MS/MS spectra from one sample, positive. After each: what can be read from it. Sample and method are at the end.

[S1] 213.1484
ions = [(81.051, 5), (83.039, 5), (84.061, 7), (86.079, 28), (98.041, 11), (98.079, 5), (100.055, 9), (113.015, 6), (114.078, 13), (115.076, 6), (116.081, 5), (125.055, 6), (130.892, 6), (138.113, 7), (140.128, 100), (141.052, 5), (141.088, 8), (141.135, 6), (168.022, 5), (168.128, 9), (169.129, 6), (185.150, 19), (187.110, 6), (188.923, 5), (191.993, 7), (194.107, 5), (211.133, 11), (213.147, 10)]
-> By mass alone: 115.076 C6H11O2+. Observed at 2.9 min.

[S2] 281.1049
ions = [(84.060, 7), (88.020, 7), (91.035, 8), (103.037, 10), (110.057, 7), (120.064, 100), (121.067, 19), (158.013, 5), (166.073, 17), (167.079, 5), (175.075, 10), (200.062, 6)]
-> Probably not a sample metabolite as such: magnesium adduct ion, MgC11H19N3O2S+. Observed at 2.0 min.

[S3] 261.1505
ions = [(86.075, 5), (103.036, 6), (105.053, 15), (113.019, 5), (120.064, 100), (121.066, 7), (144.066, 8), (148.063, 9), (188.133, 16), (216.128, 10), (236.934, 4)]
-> Mass differences fit CH3NO to 216.128. Observed at 3.3 min.

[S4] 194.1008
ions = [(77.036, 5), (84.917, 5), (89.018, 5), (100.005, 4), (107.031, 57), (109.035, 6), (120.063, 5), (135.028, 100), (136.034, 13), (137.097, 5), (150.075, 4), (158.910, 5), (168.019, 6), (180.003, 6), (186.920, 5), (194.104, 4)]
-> Mass differences fit C3H9N to 135.028. Observed at 4.1 min.

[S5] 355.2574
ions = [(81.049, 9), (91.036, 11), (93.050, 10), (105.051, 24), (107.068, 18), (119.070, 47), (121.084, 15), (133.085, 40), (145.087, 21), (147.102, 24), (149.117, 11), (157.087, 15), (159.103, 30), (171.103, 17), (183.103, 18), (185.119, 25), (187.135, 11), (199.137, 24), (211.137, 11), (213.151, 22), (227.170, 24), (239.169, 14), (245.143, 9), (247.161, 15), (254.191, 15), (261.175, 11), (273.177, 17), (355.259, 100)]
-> Formula candidates: C19H35N2O4+, score 0.41. By mass alone: 149.117 C7H17O3+, 147.102 C7H15O3+, 145.087 C7H13O3+, 119.070 C5H11O3+. Observed at 4.6 min.

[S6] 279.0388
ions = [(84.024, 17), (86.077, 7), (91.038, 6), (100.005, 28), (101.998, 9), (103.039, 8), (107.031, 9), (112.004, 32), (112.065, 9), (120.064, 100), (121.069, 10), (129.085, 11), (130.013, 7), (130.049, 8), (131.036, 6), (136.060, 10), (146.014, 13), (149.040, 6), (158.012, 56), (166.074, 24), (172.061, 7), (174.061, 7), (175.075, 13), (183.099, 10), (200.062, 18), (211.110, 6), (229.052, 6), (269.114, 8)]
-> By mass alone: 130.049 C5H8NO3+, 103.039 C4H7O3+. Observed at 2.1 min.

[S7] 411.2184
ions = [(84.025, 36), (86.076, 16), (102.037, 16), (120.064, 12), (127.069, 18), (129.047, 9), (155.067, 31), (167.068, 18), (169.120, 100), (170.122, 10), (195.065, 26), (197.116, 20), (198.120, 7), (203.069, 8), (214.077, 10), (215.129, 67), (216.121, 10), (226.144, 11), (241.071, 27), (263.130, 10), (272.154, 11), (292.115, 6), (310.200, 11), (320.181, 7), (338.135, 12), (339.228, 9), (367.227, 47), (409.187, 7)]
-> Ion formula probably C23H28FN4O2+. A better scan would help confirm this. Observed at 2.9 min.

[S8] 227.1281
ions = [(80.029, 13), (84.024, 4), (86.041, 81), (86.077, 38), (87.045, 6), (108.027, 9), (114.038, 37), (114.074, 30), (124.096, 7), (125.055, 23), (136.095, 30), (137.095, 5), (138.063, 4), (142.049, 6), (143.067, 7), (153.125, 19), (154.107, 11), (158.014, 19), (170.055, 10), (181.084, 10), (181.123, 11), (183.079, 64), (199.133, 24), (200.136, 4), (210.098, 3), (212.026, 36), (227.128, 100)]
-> Mass differences fit CO to 199.133, CH2O2 to 181.123. Observed at 2.5 min.

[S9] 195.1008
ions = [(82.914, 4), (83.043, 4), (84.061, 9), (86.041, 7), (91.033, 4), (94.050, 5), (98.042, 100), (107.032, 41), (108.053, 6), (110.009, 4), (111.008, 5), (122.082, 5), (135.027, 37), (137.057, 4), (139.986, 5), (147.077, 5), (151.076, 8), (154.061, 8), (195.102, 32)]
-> Ion formula probably C11H15O3+. A better scan would help confirm this. Some main peaks are unassigned, so the spectrum may be mixed. Observed at 2.1 min.

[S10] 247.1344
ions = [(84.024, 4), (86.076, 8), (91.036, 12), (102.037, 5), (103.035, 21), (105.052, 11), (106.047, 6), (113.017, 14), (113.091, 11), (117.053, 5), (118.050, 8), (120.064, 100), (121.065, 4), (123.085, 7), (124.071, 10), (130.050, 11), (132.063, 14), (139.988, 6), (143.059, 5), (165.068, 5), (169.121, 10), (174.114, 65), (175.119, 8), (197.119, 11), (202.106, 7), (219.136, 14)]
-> Unknown. Observed at 3.0 min.

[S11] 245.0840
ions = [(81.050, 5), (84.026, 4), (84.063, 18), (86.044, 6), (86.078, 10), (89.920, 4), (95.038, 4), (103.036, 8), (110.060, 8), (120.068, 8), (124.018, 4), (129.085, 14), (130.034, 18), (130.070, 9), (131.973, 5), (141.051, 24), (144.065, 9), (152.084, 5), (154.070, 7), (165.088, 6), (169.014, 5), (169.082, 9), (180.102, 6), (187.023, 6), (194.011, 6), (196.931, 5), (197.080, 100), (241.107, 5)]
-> Mass differences fit CH4S to 197.080. Observed at 2.2 min.

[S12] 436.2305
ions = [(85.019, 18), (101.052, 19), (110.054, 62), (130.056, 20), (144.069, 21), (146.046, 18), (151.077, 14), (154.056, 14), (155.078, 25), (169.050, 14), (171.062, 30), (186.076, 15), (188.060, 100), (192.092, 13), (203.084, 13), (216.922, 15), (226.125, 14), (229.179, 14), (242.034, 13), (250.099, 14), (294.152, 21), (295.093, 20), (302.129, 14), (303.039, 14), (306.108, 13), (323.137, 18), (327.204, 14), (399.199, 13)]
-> Not annotated. Observed at 2.1 min.

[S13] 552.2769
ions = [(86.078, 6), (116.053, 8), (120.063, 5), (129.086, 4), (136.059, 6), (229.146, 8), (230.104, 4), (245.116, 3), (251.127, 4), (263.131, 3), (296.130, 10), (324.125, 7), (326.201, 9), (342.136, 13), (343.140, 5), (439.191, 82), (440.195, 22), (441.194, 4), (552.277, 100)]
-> Ion formula probably C27H39N5NaO6+. A better scan would help confirm this. Observed at 2.8 min.

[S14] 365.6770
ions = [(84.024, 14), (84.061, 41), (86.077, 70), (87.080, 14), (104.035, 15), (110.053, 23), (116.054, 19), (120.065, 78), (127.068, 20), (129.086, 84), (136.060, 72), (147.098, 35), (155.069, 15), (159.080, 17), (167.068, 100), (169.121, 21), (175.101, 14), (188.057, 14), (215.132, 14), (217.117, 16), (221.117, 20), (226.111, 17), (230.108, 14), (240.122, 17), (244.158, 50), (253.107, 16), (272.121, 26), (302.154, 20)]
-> By mass alone: 120.065 C4H10NO3+, 104.035 C3H6NO3+. Observed at 2.5 min.

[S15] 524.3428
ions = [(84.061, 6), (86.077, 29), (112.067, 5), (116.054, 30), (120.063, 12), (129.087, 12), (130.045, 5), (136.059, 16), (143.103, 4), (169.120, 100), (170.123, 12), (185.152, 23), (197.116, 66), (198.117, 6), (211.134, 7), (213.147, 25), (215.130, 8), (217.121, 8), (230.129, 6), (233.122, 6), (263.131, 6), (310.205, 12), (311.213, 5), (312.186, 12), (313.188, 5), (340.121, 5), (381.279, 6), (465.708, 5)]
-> Composition C26H46N5O6+; not identified further. A better scan would help confirm this. Observed at 2.7 min.

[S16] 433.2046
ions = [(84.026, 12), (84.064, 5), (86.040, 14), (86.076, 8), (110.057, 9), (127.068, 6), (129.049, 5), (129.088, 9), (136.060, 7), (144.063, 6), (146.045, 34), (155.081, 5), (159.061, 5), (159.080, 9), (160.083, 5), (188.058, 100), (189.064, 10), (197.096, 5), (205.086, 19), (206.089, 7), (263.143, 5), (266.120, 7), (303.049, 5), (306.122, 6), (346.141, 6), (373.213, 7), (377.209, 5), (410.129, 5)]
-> Ion formula probably C22H27F2N4O3+. Observed at 2.1 min.
Possible structures for C22H26F2N4O3 [M+H]+ (probability): Cc1cc(OCc2c(F)cccc2F)c2nc(C)c(C(=O)NCC(C)(N)C(C)O)n2c1 (in silico) 0.05; CCC(C)(N)CNC(=O)c1c(C)nc2c(OCc3c(F)ccc(O)c3F)cc(C)cn12 (in silico) 0.03; CCC(N)(CO)CNC(=O)c1c(C)nc2c(OCc3c(F)cccc3F)cc(C)cn12 (in silico) 0.03; none of these 0.89
Peaks: 266.120 C14H17FNO3+ (C8H10FN3 lost); 205.086 C12H13O3+; 197.096 C14H13O+; 159.080 C11H11O+; 155.081 C7H11N2O2+; 127.068 C3H9F2N2O+; 86.040 C4H5FN+; 84.026 CH4F2NO+

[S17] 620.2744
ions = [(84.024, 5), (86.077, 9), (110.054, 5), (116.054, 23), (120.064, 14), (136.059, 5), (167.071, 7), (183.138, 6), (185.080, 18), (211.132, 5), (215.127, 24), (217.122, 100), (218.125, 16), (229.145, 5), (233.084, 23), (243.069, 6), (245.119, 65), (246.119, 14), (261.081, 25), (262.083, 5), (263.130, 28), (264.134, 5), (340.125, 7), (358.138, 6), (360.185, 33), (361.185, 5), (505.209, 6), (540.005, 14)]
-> C29H42N5O8S+; most likely C29H41N5O8S as [M+H]+. No structure assigned. A better scan would help confirm this. Observed at 2.8 min.
Possible structures for C29H41N5O8S [M+H]+ (probability): CSCCC(NC(=O)C(N)CCC(=O)O)C(=O)N1CCCC1C(=O)NC(Cc1ccccc1)C(=O)N1CCCC1C(=O)O (in silico) 0.10; none of these 0.90
Peaks: 340.125 C13H18N5O6+; 246.119 C8H16N5O4+; 217.122 C14H17O2+; 215.127 C11H19O4+; 185.080 C9H13O4+; 183.138 C11H19O2+; 167.071 C9H11O3+; 116.054 C5H10NS+

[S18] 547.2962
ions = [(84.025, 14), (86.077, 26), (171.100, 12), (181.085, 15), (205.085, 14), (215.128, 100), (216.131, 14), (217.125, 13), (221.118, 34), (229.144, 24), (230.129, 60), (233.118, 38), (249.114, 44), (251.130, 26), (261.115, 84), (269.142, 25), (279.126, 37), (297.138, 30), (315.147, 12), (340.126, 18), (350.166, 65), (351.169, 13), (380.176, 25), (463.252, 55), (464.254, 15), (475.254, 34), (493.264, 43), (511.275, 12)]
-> Ion formula probably C27H40N5O7+. The selected precursor is its M+1 isotope peak. Observed at 2.5 min.

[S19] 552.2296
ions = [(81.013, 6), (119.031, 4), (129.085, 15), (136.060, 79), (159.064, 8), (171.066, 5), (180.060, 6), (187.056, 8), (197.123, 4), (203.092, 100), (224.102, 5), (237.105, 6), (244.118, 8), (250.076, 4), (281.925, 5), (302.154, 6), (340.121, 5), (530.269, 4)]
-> C24H34N5O10+; most likely C24H33N5O10 as [M+H]+. No structure assigned. Class: Polypeptides. A better scan would help confirm this. Observed at 2.1 min.
Possible structures for C24H33N5O10 [M+H]+ (probability): CC(NC(=O)C(N)CC(=O)O)C(=O)NC(Cc1ccc(O)cc1)C(=O)N1CCCC1C(=O)NC(CO)C(=O)O 0.44; none of these 0.56
Peaks: 302.154 C21H20NO+; 187.056 C3H11N2O7+; 180.060 C4H10N3O5+; 159.064 C7H11O4+; 136.060 C4H10NO4+

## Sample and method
Acquired on: maXis
Study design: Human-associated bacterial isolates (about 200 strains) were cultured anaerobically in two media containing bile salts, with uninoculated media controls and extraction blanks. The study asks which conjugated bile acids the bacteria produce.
Time: 72 h anaerobic incubation
Medium: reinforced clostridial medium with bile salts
Run type: medium control
Extract: methanol
Strain: Lactobacillus vaginalis EX336960VC05
Method: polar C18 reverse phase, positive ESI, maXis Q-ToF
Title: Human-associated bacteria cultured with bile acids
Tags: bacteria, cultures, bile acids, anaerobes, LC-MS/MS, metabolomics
